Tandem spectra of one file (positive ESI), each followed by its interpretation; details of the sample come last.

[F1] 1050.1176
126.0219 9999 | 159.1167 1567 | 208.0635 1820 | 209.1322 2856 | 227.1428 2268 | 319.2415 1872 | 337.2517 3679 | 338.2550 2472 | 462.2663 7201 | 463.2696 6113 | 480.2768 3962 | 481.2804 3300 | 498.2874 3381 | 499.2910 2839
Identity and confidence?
Low-mass fragments fit 159.1167 C12H15+. RT 5.6 min.

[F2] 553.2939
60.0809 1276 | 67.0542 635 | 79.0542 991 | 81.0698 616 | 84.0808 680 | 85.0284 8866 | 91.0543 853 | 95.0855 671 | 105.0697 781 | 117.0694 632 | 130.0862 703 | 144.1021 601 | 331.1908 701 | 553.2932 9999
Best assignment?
Ranked ion formulas (unconfirmed): C28H45N2O7S+ (score 0.61, explains 100%). Under C28H45N2O7S+: main product ions: 331.1908 C20H27O4+, 144.1021 C7H14NO2+, 130.0862 C6H12NO2+, 117.0694 C9H9+, 105.0697 C8H9+, 95.0855 C7H11+, 91.0543 C7H7+, 85.0284 C4H5O2+, 84.0808 C5H10N+, 81.0698 C6H9+, 79.0542 C6H7+, 67.0542 C5H7+, 60.0809 C3H10N+. RT 5.7 min.

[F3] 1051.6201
126.0218 9999 | 128.0177 2196 | 209.1326 3091 | 227.1433 2895 | 337.2517 4416 "C24H33O+" | 338.2560 3181 "C19H34N2O3+•" | 462.2662 5283 | 463.2706 5092 | 464.2672 5122 | 480.2766 2832 | 481.2800 2495 | 482.2794 2524 "C22H46NO6P2+" | 498.2870 2710 | 499.2897 2644
Best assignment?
Best ion formula, uncertain: C48H97N2O18P2+. This ion alone may not settle the call. (p = 0.57). RT 5.7 min.

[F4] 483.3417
81.0697 3132 "C6H9+" | 93.0697 2347 "C7H9+" | 95.0857 2401 "C7H11+" | 105.0699 2352 "C8H9+" | 119.0856 2389 "C9H11+" | 126.0219 7045 | 128.0177 6679 | 159.1171 2261 "C12H15+" | 209.1324 2225 "C16H17+" | 337.2511 3964 | 338.2552 4301 "C19H34N2O3+•" | 339.2587 2397 | 464.2692 9999 | 465.2690 8461
Which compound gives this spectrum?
Best ion formula, uncertain: C26H47N2O6+. Class: Steroids and steroid derivatives. (p = 0.68). RT 5.7 min.

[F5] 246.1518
55.0544 1880 "C4H7+" | 58.9952 3022 "C2H3S+" | 67.0543 2046 "C5H7+" | 69.0699 2885 "C5H9+" | 76.0215 1446 "C2H6NS+" | 81.0698 3230 "C6H9+" | 83.0854 1310 "C6H11+" | 86.9899 1756 "C3H3OS+" | 87.0262 2790 "C4H7S+" | 105.0004 838 "C3H5O2S+" | 142.1590 5063 "C9H20N+" | 200.1470 2156 "C11H22NS+ (loss of CH2O2)" | 229.1254 5468 "C12H21O2S+ (loss of NH3)" | 246.1519 9999 "C12H24NO2S+ (precursor)"
What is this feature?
Likely 2-octyl-1,3-thiazolidine-4-carboxylic acid, CCCCCCCCC1NC(C(=O)O)CS1 (C12H23NO2S, [M+H]+). Class: Carboxylic acids and derivatives. (p = 0.70). RT 5.7 min.
Ranked candidates for C12H23NO2S [M+H]+: 0.70 2-octyl-1,3-thiazolidine-4-carboxylic acid, CCCCCCCCC1NC(C(=O)O)CS1; 0.30 something else

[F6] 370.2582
67.0543 3779 "C5H7+" | 79.0541 4162 "C6H7+" | 81.0698 3110 "C6H9+" | 93.0699 3591 "C7H9+" | 105.0698 5268 "C8H9+" | 117.0698 7655 "C9H9+" | 131.0855 8236 "C10H11+" | 145.1009 3823 "C11H13+" | 163.0753 5029 "C10H11O2+" | 173.1323 5771 "C13H17+" | 187.1478 3112 "C14H19+" | 233.1534 9999 | 299.2003 9198 "C20H27O2+ (loss of H9NO3)" | 317.2108 7607 "C20H29O3+ (loss of 2 H2O + NH3)"
Identity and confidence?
Ion formula C20H36NO5+; adduct and structure open. Class: Fatty Acyls. (p = 1.00). RT 5.8 min.

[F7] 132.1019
72.0444 3420 "C3H6NO+ (loss of C3H8O)" | 86.0964 9999 "C5H12N+ (loss of CH2O2)" | 88.0041 575 | 97.0096 965 | 98.0072 482
Identity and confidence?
Tentatively Leucine, CC(C)CC(N)C(=O)O or a related isomer (C6H13NO2, [M+H]+). Class: Carboxylic acids and derivatives. (p = 0.68). RT 5.9 min.
Ranked candidates for C6H13NO2 [M+H]+: 0.68 Leucine, CC(C)CC(N)C(=O)O; 0.04 Isoleucine, CCC(C)C(N)C(=O)O; 0.28 something else

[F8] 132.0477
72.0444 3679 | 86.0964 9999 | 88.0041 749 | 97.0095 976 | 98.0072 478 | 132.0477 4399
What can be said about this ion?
Low-mass fragments fit 72.0444 C3H6NO+. RT 5.9 min.

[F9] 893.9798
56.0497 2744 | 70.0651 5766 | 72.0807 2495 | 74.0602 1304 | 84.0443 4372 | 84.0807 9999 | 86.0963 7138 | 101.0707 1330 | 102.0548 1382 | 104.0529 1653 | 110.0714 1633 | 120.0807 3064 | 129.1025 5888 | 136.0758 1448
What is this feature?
Low-mass fragments fit 136.0758 C8H10NO+, 129.1025 C6H13N2O+, 120.0807 C8H10N+, 110.0714 C5H8N3+, 102.0548 C4H8NO2+, 101.0707 C4H9N2O+, 86.0963 C5H12N+, 84.0807 C5H10N+, 84.0443 C4H6NO+, 74.0602 C3H8NO+, 72.0807 C4H10N+, 70.0651 C4H8N+, 56.0497 C3H6N+. RT 5.9 min.

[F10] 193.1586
67.0545 1662 "C5H7+" | 72.0447 1266 | 81.0699 2386 "C6H9+" | 91.0544 1855 "C7H7+" | 93.0703 1368 "C7H9+" | 95.0855 2507 "C7H11+ (loss of C6H10O)" | 105.0699 1406 "C8H9+ (loss of C5H12O)" | 119.0491 9999 | 119.0859 1826 "C9H11+ (loss of C4H10O)" | 120.0524 9711 | 133.1015 1968 "C10H13+ (loss of C3H8O)" | 149.1329 1246 "C11H17+ (loss of C2H4O)" | 175.1479 3369 "C13H19+ (loss of H2O)" | 193.1593 4419 "C13H21O+ (precursor)"
What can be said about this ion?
Ion formula C13H21O+; adduct and structure open. (p = 1.00). RT 5.9 min.

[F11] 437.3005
71.0855 1570 "C5H11+" | 80.0492 941 "C5H6N+" | 84.0805 3225 "C5H10N+" | 134.0964 1291 "C9H12N+" | 148.1117 904 "C10H14N+" | 204.1745 866 "C14H22N+" | 258.1844 1842 "C17H24NO+" | 267.2050 1096 | 275.2114 870 "C17H27N2O+" | 276.1952 9999 "C17H26NO2+" | 321.2173 2075 "C18H29N2O3+" | 339.2278 5092 "C18H31N2O4+ (loss of C6H10O)" | 374.2697 792 "C23H36NO3+ (loss of CH5NO2)" | 437.2998 5781 "C24H41N2O5+ (precursor)"
Which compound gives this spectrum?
C24H41N2O5+; most likely C24H40N2O5 as [M+H]+. No structure assigned. This scan alone may not settle the call. (p = 0.82). RT 5.9 min.

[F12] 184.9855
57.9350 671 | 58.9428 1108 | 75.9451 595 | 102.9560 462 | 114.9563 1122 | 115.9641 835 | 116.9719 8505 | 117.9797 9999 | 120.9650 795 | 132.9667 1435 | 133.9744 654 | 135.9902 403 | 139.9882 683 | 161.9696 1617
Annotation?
Reads as inorganic or metal-containing ion. (p = 0.80). RT 6.0 min.

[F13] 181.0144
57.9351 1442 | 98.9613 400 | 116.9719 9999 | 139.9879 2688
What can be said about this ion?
Reads as inorganic or metal-containing ion. (p = 0.80). RT 6.0 min.

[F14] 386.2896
55.0544 1316 "C4H7+" | 60.0809 1538 "C3H10N+" | 67.0543 2370 "C5H7+" | 69.0698 624 "C5H9+" | 81.0698 2807 "C6H9+" | 83.0853 1739 "C6H11+" | 85.0283 1415 "C4H5O2+" | 95.0854 6601 "C7H11+" | 109.1012 4648 "C8H13+" | 123.1165 790 "C9H15+" | 144.1013 575 "C7H14NO2+" | 165.1638 681 "C12H21+" | 183.1741 1043 "C12H23O+" | 386.2891 9999 "C21H40NO5+ (precursor)"
Annotation?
Ion formula C21H40NO5+; adduct and structure open. (p = 1.00). RT 6.1 min.

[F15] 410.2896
60.0809 1344 "C3H10N+" | 67.0543 3630 "C5H7+" | 79.0541 1151 "C6H7+" | 81.0698 1034 "C6H9+" | 85.0285 1355 "C4H5O2+" | 93.0698 1244 "C7H9+" | 95.0854 1031 "C7H11+" | 107.0854 723 "C8H11+" | 109.1011 1615 "C8H13+" | 119.0855 1249 "C9H11+" | 121.1014 621 "C9H13+" | 133.1011 937 "C10H13+" | 189.1641 1482 "C14H21+" | 410.2892 9999 "C23H40NO5+ (precursor)"
What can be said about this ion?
C23H40NO5+; most likely C23H39NO5 as [M+H]+. No structure assigned. (p = 0.80). RT 6.1 min.

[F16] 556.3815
70.0651 3442 "C4H8N+" | 81.0697 752 "C6H9+" | 87.0552 1290 "C3H7N2O+" | 95.0854 905 "C7H11+" | 115.0864 771 "C5H11N2O+" | 116.0705 715 "C5H10NO2+" | 126.0220 823 | 159.1164 757 "C12H15+" | 175.1189 793 "C6H15N4O2+" | 211.2056 730 "C14H27O+" | 395.2953 701 | 502.2985 1294 | 520.3054 1525 | 556.3804 9999 "C26H50N7O6+ (precursor)"
Identity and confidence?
C26H50N7O6+; most likely C26H49N7O6 as [M+H]+. No structure assigned. This scan alone may not settle the call. (p = 0.80). RT 6.1 min.

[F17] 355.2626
65.0387 2302 "C5H5+" | 81.0697 1195 "C6H9+" | 93.0336 1037 "C6H5O+" | 95.0856 1119 "C7H11+" | 105.0702 1181 "C8H9+" | 111.0439 4155 "C6H7O2+" | 119.0858 1272 "C9H11+" | 141.0701 2759 "C11H9+" | 145.1010 1512 "C11H13+" | 153.0004 1621 | 159.1166 1326 "C12H15+" | 197.0603 1081 | 261.0215 8036 | 355.2621 9999 "C24H35O2+ (precursor)"
Identity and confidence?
Best ion formula, uncertain: C24H35O2+. May be an in-source fragment. (p = 0.71). RT 6.2 min.

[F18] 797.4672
81.0698 3122 "C6H9+" | 85.0283 4702 "C4H5O2+" | 91.0388 2785 "C3H7O3+" | 95.0127 3598 "C5H3O2+" | 95.0854 7812 "C7H11+" | 107.0855 4248 "C8H11+" | 109.1011 5263 "C8H13+" | 119.0856 3130 "C9H11+" | 121.1009 3510 "C9H13+" | 133.1011 3132 "C10H13+" | 135.1167 2763 "C10H15+" | 141.0181 9999 "C6H5O4+" | 423.3609 8764 "C30H47O+" | 441.3722 8969 "C30H49O2+"
What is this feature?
Tentatively Soyasaponin III, CC1(C)CC(O)C2(C)CCC3(C)C(=CCC4C5(C)CCC(OC6OC(C(=O)O)C(O)C(O)C6OC6OC(CO)C(O)C(O)C6O)C(C)(CO)C5CCC43C)C2C1 or a related isomer (C42H68O14, [M+H]+). (p = 0.52). RT 6.2 min.
Ranked candidates for C42H68O14 [M+H]+: 0.29 Soyasaponin III, CC1(C)CC(O)C2(C)CCC3(C)C(=CCC4C5(C)CCC(OC6OC(C(=O)O)C(O)C(O)C6OC6OC(CO)C(O)C(O)C6O)C(C)(CO)C5CCC43C)C2C1; 0.71 something else

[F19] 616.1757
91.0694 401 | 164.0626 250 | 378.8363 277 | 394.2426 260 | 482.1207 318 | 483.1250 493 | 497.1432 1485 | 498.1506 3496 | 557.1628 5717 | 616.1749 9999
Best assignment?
Ranked ion formulas (unconfirmed): C24H36NNaO14P+ (score 0.46, explains 77%). RT 6.2 min.

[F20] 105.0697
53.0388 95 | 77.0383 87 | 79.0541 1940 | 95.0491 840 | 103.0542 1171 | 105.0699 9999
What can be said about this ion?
Ion formula C8H9+; adduct and structure open. RT 6.2 min.

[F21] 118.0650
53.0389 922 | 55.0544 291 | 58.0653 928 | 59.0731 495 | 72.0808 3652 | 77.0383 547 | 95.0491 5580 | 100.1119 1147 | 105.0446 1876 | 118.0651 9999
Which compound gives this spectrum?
Ion formula C8H8N+; adduct and structure open. RT 6.2 min.

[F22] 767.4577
81.0697 3681 "C6H9+" | 95.0127 2224 "C5H3O2+" | 95.0853 5624 "C7H11+" | 107.0855 3772 "C8H11+" | 109.1008 4235 "C8H13+" | 119.0855 2595 "C9H11+" | 121.1009 3667 "C9H13+" | 135.1166 2230 "C10H15+" | 141.0181 6601 "C6H5O4+" | 159.1167 2201 "C12H15+" | 163.1477 2766 "C12H19+" | 203.1792 2688 "C15H23+" | 423.3632 8149 "C30H47O+" | 441.3718 9999 "C30H49O2+"
What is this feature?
Likely Soyasaponin IV, CC1(C)CC(O)C2(C)CCC3(C)C(=CCC4C5(C)CCC(OC6OC(C(=O)O)C(O)C(O)C6OC6OCC(O)C(O)C6O)C(C)(CO)C5CCC43C)C2C1 or a close isomer (C41H66O13, [M+H]+). (p = 0.90). RT 6.2 min.
Ranked candidates for C41H66O13 [M+H]+: 0.18 Soyasaponin IV, CC1(C)CC(O)C2(C)CCC3(C)C(=CCC4C5(C)CCC(OC6OC(C(=O)O)C(O)C(O)C6OC6OCC(O)C(O)C6O)C(C)(CO)C5CCC43C)C2C1; 0.82 something else

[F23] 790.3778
54.8972 412 | 61.0288 460 "C2H5O2+" | 69.0336 482 "C4H5O+" | 70.0654 498 "C4H8N+" | 84.0395 462 | 86.0962 489 "C5H12N+" | 93.0702 1068 "C7H9+" | 105.0698 9999 "C8H9+" | 121.0650 2261 "C8H9O+" | 331.0642 548 | 352.0770 550 | 387.1803 1881 "C22H27O6+" | 622.9279 590 | 725.5252 583
What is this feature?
Best ion formula, uncertain: C44H56NO12+. This ion alone may not settle the call. (p = 0.82). RT 6.2 min.

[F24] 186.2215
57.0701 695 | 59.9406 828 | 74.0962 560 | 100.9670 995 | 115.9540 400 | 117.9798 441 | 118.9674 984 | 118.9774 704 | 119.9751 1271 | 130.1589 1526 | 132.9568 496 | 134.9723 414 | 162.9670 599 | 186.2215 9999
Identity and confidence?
Ion formula C12H28N+; adduct and structure open. RT 6.3 min.

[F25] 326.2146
67.0543 1759 "C5H7+" | 69.0700 1864 "C5H9+" | 81.0698 9999 "C6H9+" | 93.0700 1869 "C7H9+" | 95.0854 4143 "C7H11+" | 107.0853 1400 "C8H11+" | 109.1013 2418 "C8H13+" | 121.1010 2379 "C9H13+" | 122.0270 3447 "C3H8NO2S+" | 123.1166 1523 "C9H15+" | 135.1167 1348 "C10H15+" | 149.1324 2142 "C11H17+" | 261.8944 950 | 326.2156 1037 "C18H32NO2S+ (precursor)"
Identity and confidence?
Likely S-farnesylcysteine, CC(C)=CCCC(C)=CCCC(C)=CCSCC(N)C(=O)O (C18H31NO2S, [M+H]+). Class: Prenol lipids. (p = 0.70). RT 6.4 min.
Ranked candidates for C18H31NO2S [M+H]+: 0.70 S-farnesylcysteine, CC(C)=CCCC(C)=CCCC(C)=CCSCC(N)C(=O)O; 0.08 CC(C)=CCCC(C)=CCCC(C)=CCNC(CS)C(=O)O; 0.22 something else

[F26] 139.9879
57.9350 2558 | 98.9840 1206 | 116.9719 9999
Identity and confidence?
Reads as inorganic or metal-containing ion. (p = 0.80). RT 6.4 min.

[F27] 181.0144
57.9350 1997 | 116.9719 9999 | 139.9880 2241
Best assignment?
Reads as inorganic or metal-containing ion. (p = 0.80). RT 6.4 min.

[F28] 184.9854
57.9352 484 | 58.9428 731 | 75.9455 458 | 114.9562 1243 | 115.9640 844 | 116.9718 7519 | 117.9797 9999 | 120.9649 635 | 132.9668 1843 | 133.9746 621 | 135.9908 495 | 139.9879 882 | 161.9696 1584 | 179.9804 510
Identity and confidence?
Reads as inorganic or metal-containing ion. (p = 0.80). RT 6.4 min.

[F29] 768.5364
55.9316 476 | 57.0701 740 "C4H9+" | 62.0585 485 | 84.0807 1025 "C5H10N+" | 209.1259 732 | 302.1859 1009 "C17H24N3O2+" | 306.2050 614 | 376.2578 9999 | 393.2871 687 | 394.2731 761 "C26H36NO2+" | 506.9117 787 | 727.8853 738
What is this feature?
Best ion formula, uncertain: C42H70N7O6+. This ion alone may not settle the call. (p = 0.79). RT 6.4 min.

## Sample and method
Organism: Mus musculus
Instrument: Q Exactive
Preparation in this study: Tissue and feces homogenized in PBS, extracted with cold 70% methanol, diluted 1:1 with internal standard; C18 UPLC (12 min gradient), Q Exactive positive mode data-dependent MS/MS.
Extract: 70% methanol
Material: ileum
Study: BAAT knockout mouse metabolome
